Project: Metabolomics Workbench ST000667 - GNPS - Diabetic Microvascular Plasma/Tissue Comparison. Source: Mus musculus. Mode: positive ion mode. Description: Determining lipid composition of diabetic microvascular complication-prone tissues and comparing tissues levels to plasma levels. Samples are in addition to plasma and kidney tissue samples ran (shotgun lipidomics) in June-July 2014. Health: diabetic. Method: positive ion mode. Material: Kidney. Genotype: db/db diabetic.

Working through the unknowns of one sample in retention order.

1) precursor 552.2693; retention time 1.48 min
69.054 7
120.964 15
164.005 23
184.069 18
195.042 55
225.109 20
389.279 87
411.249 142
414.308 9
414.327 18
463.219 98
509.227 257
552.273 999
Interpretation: Ion formula probably C26H44NNaO8P+.
Peak formulas, by exact mass: 225.109 C10H18NaO4+ | 411.249 C24H36NaO4+ (C2H8NO4P lost) | 509.227 C24H39NaO8P+ (C2H5N lost) | 552.273 C26H44NNaO8P+ precursor

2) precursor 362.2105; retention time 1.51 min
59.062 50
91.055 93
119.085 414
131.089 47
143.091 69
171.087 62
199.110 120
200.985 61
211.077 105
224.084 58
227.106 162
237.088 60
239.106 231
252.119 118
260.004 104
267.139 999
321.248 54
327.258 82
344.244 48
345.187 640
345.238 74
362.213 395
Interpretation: Ion formula probably C24H28NO2+.
Peak formulas, by exact mass: 91.055 C7H7+ | 119.085 C9H11+ | 211.077 C14H11O2+ (C10H17N lost) | 227.106 C15H15O2+ (C9H13N lost) | 239.106 C16H15O2+ (C8H13N lost) | 267.139 C18H19O2+ (C6H9N lost) | 345.187 C24H25O2+ (NH3 lost) | 362.213 C24H28NO2+ precursor

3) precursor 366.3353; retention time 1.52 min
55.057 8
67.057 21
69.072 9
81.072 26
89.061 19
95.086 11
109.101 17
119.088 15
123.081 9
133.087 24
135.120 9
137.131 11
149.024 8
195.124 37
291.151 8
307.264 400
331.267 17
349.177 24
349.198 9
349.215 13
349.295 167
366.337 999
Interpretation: Ion C23H44NO2+, likely [M]+ of C23H44NO2; structure open.
Peak formulas, by exact mass: 109.101 C8H13+ | 307.264 C20H35O2+ (C3H9N lost) | 366.337 C23H44NO2+ precursor

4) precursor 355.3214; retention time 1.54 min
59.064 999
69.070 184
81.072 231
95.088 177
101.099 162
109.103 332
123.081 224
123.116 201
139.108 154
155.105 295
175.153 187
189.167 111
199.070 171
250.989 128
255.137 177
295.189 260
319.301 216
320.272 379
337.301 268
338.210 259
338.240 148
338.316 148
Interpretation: Losses from the precursor: 2 H2O to 319.301. Fragments with one fitting formula: 109.103 C8H13+, 69.070 C5H9+. No confident formula. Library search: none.

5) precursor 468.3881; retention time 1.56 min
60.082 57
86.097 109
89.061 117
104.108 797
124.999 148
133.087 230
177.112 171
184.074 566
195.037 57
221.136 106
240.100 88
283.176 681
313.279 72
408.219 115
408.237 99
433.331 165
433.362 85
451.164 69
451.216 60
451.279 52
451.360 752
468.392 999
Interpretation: Fragments with one fitting formula: 104.108 C5H14NO+, 89.061 C4H9O2+, 86.097 C5H12N+. No confident formula. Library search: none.

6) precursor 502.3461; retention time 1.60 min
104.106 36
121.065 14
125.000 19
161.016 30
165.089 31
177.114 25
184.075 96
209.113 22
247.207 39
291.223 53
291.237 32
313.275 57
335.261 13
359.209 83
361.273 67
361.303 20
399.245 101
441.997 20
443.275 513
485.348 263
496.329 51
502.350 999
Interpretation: Losses from the precursor: C3H9N to 443.275. Fragments with one fitting formula: 104.106 C5H14NO+. No confident formula. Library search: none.

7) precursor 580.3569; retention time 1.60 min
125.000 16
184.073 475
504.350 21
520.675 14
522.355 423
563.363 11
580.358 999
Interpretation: Candidate ion formulas, none certain: C28H55NO9P+ 0.12. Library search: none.

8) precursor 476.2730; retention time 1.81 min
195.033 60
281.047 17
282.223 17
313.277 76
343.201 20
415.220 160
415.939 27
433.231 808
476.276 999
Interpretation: Tentatively the lipid LPE 16:0 (C21H44NO7P, [M+Na]+).
Peak formulas, by exact mass: 415.220 C19H37NaO6P+ (C2H7NO lost) | 433.231 C19H39NaO7P+ (C2H5N lost) | 476.276 C21H44NNaO7P+ precursor

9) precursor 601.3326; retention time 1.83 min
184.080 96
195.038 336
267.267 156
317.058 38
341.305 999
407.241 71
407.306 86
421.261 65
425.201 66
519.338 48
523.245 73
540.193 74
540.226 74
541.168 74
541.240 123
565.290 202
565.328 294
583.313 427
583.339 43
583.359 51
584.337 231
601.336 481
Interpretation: Tentatively the lipid LPI 18:0 (C27H53O12P, [M+H]+).
Peak formulas, by exact mass: 267.267 C18H35O+ | 341.305 C21H41O3+ | 421.261 C24H37O6+ (C3H17O6P lost) | 601.336 C27H54O12P+ precursor

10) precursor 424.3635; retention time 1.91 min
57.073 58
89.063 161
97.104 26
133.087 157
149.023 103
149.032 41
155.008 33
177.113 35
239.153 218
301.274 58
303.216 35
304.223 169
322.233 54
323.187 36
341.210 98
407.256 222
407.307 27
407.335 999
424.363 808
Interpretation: [M+NH4]+ of C22H46O6; probably Laureth-5, CCCCCCCCCCCCOCCOCCOCCOCCOCCO or a near isomer. Likely class: Organooxygen compounds. This scan alone may not settle the call.
Peak formulas, by exact mass: 407.335 C22H47O6+ (NH3 lost) | 424.363 C22H50NO6+ precursor
Structure candidates for C22H46O6 [M+NH4]+, most likely first: Laureth-5, CCCCCCCCCCCCOCCOCCOCCOCCOCCO, p=0.72 | CCCCCCCC(C)CCCOCCOCCOCCOCCOCCO, p=0.03 | CCCCCCCCCC(C)COCCOCCOCCOCCOCCO, p=0.03 | CCCCCCCCC(C)CCOCCOCCOCCOCCOCCO, p=0.03 | not listed, p=0.19

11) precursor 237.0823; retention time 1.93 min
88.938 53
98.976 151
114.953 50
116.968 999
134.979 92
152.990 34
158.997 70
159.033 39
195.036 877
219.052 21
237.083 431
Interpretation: Reads as calcium adduct ion (CaC8H21O3S+).

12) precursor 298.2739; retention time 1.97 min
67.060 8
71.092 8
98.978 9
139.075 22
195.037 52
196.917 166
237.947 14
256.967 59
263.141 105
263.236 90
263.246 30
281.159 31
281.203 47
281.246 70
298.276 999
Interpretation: Ion formula C18H36NO2+; adduct and structure open.

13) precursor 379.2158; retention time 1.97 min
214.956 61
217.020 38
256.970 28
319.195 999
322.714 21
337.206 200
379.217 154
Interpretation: Losses from the precursor: C2H2O to 337.206, C2H4O2 to 319.195. No confident formula. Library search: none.

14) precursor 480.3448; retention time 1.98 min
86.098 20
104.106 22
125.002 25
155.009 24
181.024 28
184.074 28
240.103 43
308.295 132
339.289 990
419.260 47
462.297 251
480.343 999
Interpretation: Ion formula probably C24H51NO6P+.
Peak formulas, by exact mass: 308.295 C20H38NO+ (C4H13O5P lost) | 339.289 C21H39O3+ (C3H12NO3P lost) | 480.343 C24H51NO6P+ precursor

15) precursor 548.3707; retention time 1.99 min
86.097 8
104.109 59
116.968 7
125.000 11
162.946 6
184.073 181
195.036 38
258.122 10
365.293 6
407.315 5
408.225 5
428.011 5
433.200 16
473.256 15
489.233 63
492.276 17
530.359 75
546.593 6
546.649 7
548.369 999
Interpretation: Tentatively the lipid LPC 20:2 (C28H54NO7P, [M+H]+).
Peak formulas, by exact mass: 86.097 C5H12N+ | 125.000 C2H6O4P+ | 184.073 C5H15NO4P+ | 530.359 C28H53NO6P+ (H2O lost) | 548.369 C28H55NO7P+ precursor
